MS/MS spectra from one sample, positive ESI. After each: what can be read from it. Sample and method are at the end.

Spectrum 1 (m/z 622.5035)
95.0850 8 C7H11+
109.0640 9 C7H9O+
131.0864 7 C10H11+
133.1005 16
147.1177 10 C11H15+
149.1366 7
219.1748 26 C15H23O+
229.1949 6 C17H25+
275.2018 85 C18H27O2+
276.2024 12
303.2324 9 C20H31O2+
313.2736 75 C19H37O3+
349.2377 36 C21H33O4+
421.3413 7
587.4676 100 C37H63O5+ loss of H2O + NH3
587.5355 7
588.4708 22
605.4722 7
Annotation: Best ion formula, uncertain: C37H68NO6+. Eluted at 16.8 min.

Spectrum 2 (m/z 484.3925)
139.1502 8
159.1225 9
201.1662 9
205.1953 11 C15H25+
283.2439 8
301.2532 13
315.2688 8
319.2191 15
395.3661 61
396.3714 9
413.3790 100
414.3811 21
423.3632 23
424.3610 14
431.3440 39 C29H48Cl+ loss of 2 H2O + NH3
449.3584 15
449.4346 14
484.3884 19 C29H55ClNO2+ precursor
Annotation: Best ion formula, uncertain: C29H55ClNO2+. Estimated probability 0.89. Eluted at 16.8 min.

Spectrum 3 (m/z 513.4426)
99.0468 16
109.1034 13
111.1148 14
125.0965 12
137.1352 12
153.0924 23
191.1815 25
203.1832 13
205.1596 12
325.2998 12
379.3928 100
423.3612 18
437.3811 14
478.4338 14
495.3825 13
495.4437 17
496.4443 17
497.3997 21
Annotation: By mass alone: 125.0965 C8H13O+. Eluted at 16.8 min.

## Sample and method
Source given for the study: eudicotyledons
Acquired on: Maxis II q-TOF
Preparation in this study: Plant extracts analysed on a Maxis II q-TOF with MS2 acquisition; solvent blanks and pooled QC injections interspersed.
Dataset: Various plant parts
Repository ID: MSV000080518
